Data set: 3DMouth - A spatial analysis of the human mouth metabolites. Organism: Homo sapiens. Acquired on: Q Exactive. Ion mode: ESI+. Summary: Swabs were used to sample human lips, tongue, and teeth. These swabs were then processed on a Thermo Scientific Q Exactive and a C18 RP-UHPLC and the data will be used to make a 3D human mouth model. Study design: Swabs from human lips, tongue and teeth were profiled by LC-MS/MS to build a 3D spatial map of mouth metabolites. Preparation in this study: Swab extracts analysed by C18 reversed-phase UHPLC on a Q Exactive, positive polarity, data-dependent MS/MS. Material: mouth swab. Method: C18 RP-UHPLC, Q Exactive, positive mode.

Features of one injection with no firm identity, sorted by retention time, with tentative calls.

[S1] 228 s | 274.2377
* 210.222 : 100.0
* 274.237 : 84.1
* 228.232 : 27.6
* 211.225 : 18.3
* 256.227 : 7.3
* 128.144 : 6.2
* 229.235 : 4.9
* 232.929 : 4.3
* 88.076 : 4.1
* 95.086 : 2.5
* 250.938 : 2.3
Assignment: C15H32NO3+; most likely C15H31NO3 as [M+H]+. No structure assigned. This scan alone may not settle the call. Confidence 0.78.
Annotated peaks: 88.076 = C4H10NO+ loss of C11H22O2; 128.144 = C8H18N+ loss of C7H14O3; 210.222 = C14H28N+ loss of CH2O2 + H2O; 228.232 = C14H30NO+ loss of CH2O2; 256.227 = C15H30NO2+ loss of H2O; 274.237 = precursor

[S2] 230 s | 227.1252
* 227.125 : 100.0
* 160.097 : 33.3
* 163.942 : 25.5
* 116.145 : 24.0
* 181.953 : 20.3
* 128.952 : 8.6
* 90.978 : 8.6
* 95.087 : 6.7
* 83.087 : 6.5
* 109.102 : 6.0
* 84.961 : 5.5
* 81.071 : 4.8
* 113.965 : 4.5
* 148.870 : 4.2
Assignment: Likely inorganic or metal-containing ion. This scan alone may not settle the call. Confidence 0.78.

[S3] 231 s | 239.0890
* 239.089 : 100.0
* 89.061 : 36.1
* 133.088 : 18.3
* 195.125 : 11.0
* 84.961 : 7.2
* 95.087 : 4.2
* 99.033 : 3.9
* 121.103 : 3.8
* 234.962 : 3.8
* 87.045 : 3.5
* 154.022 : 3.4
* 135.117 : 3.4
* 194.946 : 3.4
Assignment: Tentatively Lactone G (AA-DEG), O=C1CCCCC(=O)OCCOCCO1 (C10H16O5, [M+Na]+). Another ion of the same compound would help confirm this. Confidence 0.58.
Annotated peaks: 87.045 = C4H7O2+ loss of C6H9NaO3; 89.061 = C4H9O2+ loss of C6H7NaO3; 95.087 = C7H11+ loss of C3H5NaO5; 121.103 = C9H13+ loss of CH3NaO5; 133.088 = C6H13O3+ loss of C4H3NaO2; 239.089 = precursor

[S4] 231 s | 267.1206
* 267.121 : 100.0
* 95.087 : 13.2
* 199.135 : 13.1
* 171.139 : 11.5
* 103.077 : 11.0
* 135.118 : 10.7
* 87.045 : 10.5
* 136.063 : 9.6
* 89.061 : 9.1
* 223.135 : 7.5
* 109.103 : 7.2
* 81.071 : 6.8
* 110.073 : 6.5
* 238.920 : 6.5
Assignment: Tentative composition C12H20NaO5+. This spectrum alone may not be enough to confirm it. Confidence 0.61.
Annotated peaks: 81.071 = C6H9+ loss of C6H11NaO5; 87.045 = C4H7O2+ loss of C8H13NaO3; 89.061 = C4H9O2+ loss of C8H11NaO3; 95.087 = C7H11+ loss of C5H9NaO5; 103.077 = C5H11O2+ loss of C7H9NaO3; 109.103 = C8H13+ loss of C4H7NaO5; 135.118 = C10H15+ loss of C2H5NaO5; 171.139 = C10H19O2+ loss of C2HNaO3; 199.135 = C11H19O3+ loss of CHNaO2; 267.121 = precursor

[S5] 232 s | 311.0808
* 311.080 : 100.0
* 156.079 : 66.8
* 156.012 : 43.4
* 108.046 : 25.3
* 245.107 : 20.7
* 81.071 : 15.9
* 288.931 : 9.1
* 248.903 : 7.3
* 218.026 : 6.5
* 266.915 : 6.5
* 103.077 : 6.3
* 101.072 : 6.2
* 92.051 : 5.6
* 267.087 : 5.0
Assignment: Tentatively Sulfadimethoxine, COc1cc(NS(=O)(=O)c2ccc(N)cc2)nc(OC)n1 (C12H14N4O4S, [M+H]+). Confidence 0.70.
Annotated peaks: 81.071 = C6H9+; 92.051 = C6H6N+; 101.072 = C4H9N2O+; 103.077 = C5H11O2+; 108.046 = C6H6NO+; 156.012 = C6H6NO2S+ loss of C6H9N3O2; 311.080 = precursor
Possible structures for C12H14N4O4S [M+H]+ (probability): Sulfadimethoxine, COc1cc(NS(=O)(=O)c2ccc(N)cc2)nc(OC)n1, p=0.70; Sulfadoxine, COc1ncnc(NS(=O)(=O)c2ccc(N)cc2)c1OC, p=0.12; sulphamoprine, COc1cc(OC)nc(NS(=O)(=O)c2ccc(N)cc2)n1, p=0.08; other, p=0.10

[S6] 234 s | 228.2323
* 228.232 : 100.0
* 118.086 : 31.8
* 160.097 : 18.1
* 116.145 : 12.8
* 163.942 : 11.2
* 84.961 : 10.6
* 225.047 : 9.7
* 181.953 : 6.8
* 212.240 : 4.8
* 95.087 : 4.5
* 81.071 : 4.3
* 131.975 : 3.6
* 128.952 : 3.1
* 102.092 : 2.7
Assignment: Tentative composition C14H30NO+.

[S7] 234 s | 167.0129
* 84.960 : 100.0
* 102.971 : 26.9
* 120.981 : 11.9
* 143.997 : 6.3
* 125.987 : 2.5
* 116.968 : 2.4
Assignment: Likely inorganic or metal-containing ion. Confidence 0.80.

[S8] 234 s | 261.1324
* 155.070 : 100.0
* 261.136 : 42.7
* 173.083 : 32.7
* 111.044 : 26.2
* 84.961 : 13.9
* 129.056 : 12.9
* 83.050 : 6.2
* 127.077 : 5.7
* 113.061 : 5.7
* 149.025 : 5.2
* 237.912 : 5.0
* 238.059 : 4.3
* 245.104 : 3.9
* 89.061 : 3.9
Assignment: Probably not a sample metabolite as such: magnesium adduct ion, MgC12H19N3O2+. Confidence 0.65.

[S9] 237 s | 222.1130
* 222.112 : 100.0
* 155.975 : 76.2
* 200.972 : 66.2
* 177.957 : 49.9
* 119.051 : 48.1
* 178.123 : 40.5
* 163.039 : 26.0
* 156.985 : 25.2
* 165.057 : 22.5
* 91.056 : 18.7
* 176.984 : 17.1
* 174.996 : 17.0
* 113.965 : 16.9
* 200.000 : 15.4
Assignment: The ion is C12H16NO3+. Some main peaks are unassigned, so the spectrum may be mixed.

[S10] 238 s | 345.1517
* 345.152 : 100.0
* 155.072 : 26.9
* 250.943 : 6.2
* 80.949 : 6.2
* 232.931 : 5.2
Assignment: Tentative composition C16H25O8+. This scan alone may not settle the call. Confidence 0.67.
Annotated peaks: 155.072 = C8H11O3+ loss of C8H14O5; 345.152 = precursor

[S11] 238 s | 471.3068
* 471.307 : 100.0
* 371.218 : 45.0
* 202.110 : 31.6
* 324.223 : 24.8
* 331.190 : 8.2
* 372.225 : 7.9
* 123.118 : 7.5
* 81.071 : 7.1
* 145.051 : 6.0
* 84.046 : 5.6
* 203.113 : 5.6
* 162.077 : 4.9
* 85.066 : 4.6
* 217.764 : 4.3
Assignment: Tentative composition C24H43N2O7+. Confidence 0.78.
Annotated peaks: 81.071 = C6H9+; 84.046 = C4H6NO+; 85.066 = C5H9O+; 123.118 = C9H15+; 145.051 = C6H9O4+; 162.077 = C6H12NO4+; 331.190 = C15H27N2O6+ loss of C9H16O; 371.218 = C18H31N2O6+ loss of C6H12O; 471.307 = precursor

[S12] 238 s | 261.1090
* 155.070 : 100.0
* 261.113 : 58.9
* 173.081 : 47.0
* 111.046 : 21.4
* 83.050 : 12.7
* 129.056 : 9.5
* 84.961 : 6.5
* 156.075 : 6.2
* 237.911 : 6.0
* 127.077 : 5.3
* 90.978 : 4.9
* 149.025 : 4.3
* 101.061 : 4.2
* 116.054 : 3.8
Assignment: Tentative composition C15H17O4+. Confidence 0.72.
Annotated peaks: 83.050 = C5H7O+ loss of C10H10O3; 101.061 = C5H9O2+ loss of C10H8O2; 111.046 = C6H7O2+ loss of C9H10O2; 127.077 = C7H11O2+ loss of C8H6O2; 129.056 = C6H9O3+ loss of C9H8O; 149.025 = C8H5O3+ loss of C7H12O; 155.070 = C8H11O3+ loss of C7H6O; 173.081 = C8H13O4+ loss of C7H4; 261.113 = precursor

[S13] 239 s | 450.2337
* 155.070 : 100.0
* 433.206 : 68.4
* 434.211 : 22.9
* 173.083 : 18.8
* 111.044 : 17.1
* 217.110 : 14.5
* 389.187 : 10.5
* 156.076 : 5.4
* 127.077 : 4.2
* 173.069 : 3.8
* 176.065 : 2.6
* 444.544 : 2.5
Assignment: [M+NH4]+ of C20H32O10, probably 1,4,7,14,17,20-hexaoxacyclohexacosane-8,13,21,26-tetrone, O=C1CCCCC(=O)OCCOCCOC(=O)CCCCC(=O)OCCOCCO1. Confidence 0.73.
Annotated peaks: 111.044 = C6H7O2+; 127.077 = C7H11O2+; 155.070 = C8H11O3+; 433.206 = C20H33O10+ loss of NH3
Possible structures for C20H32O10 [M+NH4]+ (probability): 1,4,7,14,17,20-hexaoxacyclohexacosane-8,13,21,26-tetrone, O=C1CCCCC(=O)OCCOCCOC(=O)CCCCC(=O)OCCOCCO1, p=0.73; other, p=0.27

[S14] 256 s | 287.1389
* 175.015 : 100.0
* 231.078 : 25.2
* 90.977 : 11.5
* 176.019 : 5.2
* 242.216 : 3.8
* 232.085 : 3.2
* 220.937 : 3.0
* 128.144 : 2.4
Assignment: Tentative composition C14H24O4P+. Confidence 0.64.
Annotated peaks: 175.015 = C6H8O4P+ loss of C8H16; 231.078 = C10H16O4P+ loss of C4H8
Possible structures for C14H23O4P [M+H]+ (probability): dibutyl phenyl phosphate, CCCCOP(=O)(OCCCC)Oc1ccccc1, p=0.38; other, p=0.62

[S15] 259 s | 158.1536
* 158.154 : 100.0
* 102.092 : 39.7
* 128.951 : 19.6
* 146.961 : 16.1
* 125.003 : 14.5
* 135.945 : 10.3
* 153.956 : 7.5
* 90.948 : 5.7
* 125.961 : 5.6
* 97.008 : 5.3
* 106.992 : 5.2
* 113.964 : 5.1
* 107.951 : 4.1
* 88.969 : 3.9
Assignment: Tentative composition C9H20NO+.

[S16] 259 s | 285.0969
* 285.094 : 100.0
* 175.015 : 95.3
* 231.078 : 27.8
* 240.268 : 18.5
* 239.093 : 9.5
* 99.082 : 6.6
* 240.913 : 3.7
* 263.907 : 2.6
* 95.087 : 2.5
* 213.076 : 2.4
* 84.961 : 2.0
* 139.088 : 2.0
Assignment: Formula candidates: C14H13N4O3+ (score 0.23, explains 67%).

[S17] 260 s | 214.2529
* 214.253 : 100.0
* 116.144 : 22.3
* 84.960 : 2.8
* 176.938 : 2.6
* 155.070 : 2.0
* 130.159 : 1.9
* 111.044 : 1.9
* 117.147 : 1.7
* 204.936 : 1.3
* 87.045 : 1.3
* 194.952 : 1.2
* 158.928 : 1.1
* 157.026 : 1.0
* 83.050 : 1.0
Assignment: Tentative composition C14H32N+. This scan alone may not settle the call. Confidence 0.83.
Annotated peaks: 116.144 = C7H18N+ loss of C7H14; 130.159 = C8H20N+ loss of C6H12; 214.253 = precursor

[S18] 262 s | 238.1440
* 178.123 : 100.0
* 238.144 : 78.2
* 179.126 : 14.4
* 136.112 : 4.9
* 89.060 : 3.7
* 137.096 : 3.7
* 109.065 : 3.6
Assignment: C13H20NO3+; most likely C13H19NO3 as [M+H]+. No structure assigned. Confidence 0.77.
Annotated peaks: 136.112 = C9H14N+ loss of C4H6O3; 178.123 = C11H16NO+ loss of C2H4O2; 238.144 = precursor

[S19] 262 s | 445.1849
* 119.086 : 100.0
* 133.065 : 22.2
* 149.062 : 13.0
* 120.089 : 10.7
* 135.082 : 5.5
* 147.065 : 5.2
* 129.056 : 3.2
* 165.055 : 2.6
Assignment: C24H29O8+; most likely C24H28O8 as [M+H]+. No structure assigned. Confidence 0.76.
Annotated peaks: 119.086 = C9H11+; 133.065 = C9H9O+; 135.082 = C9H11O+; 147.065 = C6H11O4+; 149.062 = C9H9O2+

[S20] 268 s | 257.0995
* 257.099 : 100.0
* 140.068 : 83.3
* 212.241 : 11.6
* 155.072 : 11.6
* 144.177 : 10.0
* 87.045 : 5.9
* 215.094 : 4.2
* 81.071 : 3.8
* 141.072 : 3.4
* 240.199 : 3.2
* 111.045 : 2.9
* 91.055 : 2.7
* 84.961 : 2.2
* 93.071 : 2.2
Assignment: Low-mass fragments fit 87.045 C4H7O2+.

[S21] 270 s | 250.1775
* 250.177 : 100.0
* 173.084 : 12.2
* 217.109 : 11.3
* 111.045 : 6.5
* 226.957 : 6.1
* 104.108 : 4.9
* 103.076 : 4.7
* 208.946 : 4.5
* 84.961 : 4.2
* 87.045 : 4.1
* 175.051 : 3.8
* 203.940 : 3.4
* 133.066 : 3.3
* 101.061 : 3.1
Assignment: The ion is C13H25NNaO2+. Another ion of the same compound would help confirm this.

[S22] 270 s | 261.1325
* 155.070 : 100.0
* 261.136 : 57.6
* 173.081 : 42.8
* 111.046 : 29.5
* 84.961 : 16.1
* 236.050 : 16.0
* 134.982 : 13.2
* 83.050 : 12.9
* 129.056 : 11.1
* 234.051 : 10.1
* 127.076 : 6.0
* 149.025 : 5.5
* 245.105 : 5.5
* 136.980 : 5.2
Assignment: Probably not a sample metabolite as such: magnesium adduct ion, MgC12H19N3O2+. Confidence 0.65.

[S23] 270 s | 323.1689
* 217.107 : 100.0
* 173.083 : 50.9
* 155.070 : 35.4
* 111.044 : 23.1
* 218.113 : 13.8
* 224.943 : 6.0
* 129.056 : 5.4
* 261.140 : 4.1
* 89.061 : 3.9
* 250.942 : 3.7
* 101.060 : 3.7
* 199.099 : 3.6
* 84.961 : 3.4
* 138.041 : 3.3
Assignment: [M+H]+ of C14H26O8, probably bis[2-(2-hydroxyethoxy)ethyl] hexanedioate, O=C(CCCCC(=O)OCCOCCO)OCCOCCO. Confidence 0.73.
Annotated peaks: 111.044 = C6H7O2+; 129.056 = C6H9O3+ loss of C8H18O5; 155.070 = C8H11O3+ loss of C6H16O5; 173.083 = C8H13O4+ loss of C6H14O4; 217.107 = C10H17O5+ loss of C4H10O3
Possible structures for C14H26O8 [M+H]+ (probability): bis[2-(2-hydroxyethoxy)ethyl] hexanedioate, O=C(CCCCC(=O)OCCOCCO)OCCOCCO, p=0.73; other, p=0.27

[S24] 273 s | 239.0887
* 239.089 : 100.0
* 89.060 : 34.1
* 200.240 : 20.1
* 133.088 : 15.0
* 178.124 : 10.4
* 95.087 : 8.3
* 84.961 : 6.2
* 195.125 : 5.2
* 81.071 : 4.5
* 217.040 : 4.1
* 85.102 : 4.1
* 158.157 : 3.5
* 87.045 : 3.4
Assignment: C10H16NaO5+; most likely C10H16O5 as [M+Na]+. No structure assigned. This scan alone may not settle the call. Confidence 0.74.
Annotated peaks: 81.071 = C6H9+ loss of C4H7NaO5; 85.102 = C6H13+ loss of C4H3NaO5; 87.045 = C4H7O2+ loss of C6H9NaO3; 89.060 = C4H9O2+ loss of C6H7NaO3; 95.087 = C7H11+ loss of C3H5NaO5; 133.088 = C6H13O3+ loss of C4H3NaO2; 239.089 = precursor

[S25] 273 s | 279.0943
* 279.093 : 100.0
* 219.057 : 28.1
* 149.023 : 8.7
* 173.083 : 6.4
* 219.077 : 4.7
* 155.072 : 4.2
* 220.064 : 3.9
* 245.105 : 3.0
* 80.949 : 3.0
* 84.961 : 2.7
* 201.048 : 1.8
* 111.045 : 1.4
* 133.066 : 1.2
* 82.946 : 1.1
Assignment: Tentative composition C18H16OP+.

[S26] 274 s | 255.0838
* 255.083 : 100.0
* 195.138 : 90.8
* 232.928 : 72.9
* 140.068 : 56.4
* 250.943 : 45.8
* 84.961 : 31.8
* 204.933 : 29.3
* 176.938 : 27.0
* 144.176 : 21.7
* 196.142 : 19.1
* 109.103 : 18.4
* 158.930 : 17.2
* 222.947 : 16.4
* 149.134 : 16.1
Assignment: Low-mass fragments fit 109.103 C8H13+.

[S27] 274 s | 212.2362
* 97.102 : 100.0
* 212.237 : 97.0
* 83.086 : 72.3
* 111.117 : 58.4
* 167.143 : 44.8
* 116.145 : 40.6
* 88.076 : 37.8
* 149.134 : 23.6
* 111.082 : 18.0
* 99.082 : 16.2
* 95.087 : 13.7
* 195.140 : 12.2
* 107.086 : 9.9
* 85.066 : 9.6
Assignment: Low-mass fragments fit 111.117 C8H15+, 97.102 C7H13+, 83.086 C6H11+. Formula candidates: C14H30N+ (score 0.43, explains 56%).

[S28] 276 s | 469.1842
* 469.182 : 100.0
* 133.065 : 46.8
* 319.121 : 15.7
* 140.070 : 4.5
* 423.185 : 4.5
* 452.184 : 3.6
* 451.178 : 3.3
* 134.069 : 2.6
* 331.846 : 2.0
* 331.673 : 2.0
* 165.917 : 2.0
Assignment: Tentative composition C24H30NaO8+. Confidence 0.54.
Annotated peaks: 133.065 = C9H9O+; 319.121 = C17H19O6+ loss of C7H11NaO2; 451.178 = C24H28NaO7+ loss of H2O; 469.182 = precursor

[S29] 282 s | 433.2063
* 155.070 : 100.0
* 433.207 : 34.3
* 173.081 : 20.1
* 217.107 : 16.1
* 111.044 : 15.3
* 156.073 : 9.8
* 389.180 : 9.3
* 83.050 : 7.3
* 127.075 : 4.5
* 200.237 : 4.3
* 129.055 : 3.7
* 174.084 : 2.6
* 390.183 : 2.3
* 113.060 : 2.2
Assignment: Tentatively 1,4,7,14,17,20-hexaoxacyclohexacosane-8,13,21,26-tetrone, O=C1CCCCC(=O)OCCOCCOC(=O)CCCCC(=O)OCCOCCO1 (C20H32O10, [M+H]+). Confidence 0.67.
Annotated peaks: 83.050 = C5H7O+; 111.044 = C6H7O2+; 127.075 = C7H11O2+; 155.070 = C8H11O3+; 173.081 = C8H13O4+; 217.107 = C10H17O5+; 389.180 = C18H29O9+ loss of C2H4O; 433.207 = precursor
Possible structures for C20H32O10 [M+H]+ (probability): 1,4,7,14,17,20-hexaoxacyclohexacosane-8,13,21,26-tetrone, O=C1CCCCC(=O)OCCOCCOC(=O)CCCCC(=O)OCCOCCO1, p=0.67; other, p=0.33
